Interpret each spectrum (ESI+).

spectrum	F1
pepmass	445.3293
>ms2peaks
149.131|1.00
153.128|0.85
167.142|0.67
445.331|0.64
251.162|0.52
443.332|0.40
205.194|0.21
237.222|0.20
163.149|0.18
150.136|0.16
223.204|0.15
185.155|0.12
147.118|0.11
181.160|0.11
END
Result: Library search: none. Formula: undetermined. Low-mass fragments fit 167.142 C11H19O+. Retention 4.9 min.

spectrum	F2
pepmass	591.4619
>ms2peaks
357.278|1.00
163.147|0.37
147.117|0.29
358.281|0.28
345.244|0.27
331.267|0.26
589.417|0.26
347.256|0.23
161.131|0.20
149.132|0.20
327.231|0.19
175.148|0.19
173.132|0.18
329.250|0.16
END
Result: Ion formula C36H63O6+; adduct and structure open. Retention 5.0 min.

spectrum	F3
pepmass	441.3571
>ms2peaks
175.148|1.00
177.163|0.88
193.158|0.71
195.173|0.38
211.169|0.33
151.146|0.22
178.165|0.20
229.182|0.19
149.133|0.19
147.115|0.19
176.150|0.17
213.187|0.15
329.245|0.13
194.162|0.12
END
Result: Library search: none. Tentative formulas, best first: C26H49O5+ (45% of fragment height). Top candidate: [M+H]+ of C26H48O5. Assuming C26H49O5+: peaks explained: 211.169 C13H23O2+, 193.158 C13H21O+, 177.163 C13H21+, 175.148 C13H19+. Retention 5.2 min.

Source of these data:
MS platform: maXis
Preparation in this study: Chemically synthesized acyl ester mixtures; LC-MS/MS on Bruker maXis HD Q-ToF, Kinetex polar C18 column, water/acetonitrile with 0.1% formic acid gradient, positive mode.
Run type: standard
Method: LC-MS/MS, maXis Q-ToF, positive mode
Material: synthetic acyl ester mixture with fatty acid C22:3
Project: Synthetic mixtures of acyl esters
Repository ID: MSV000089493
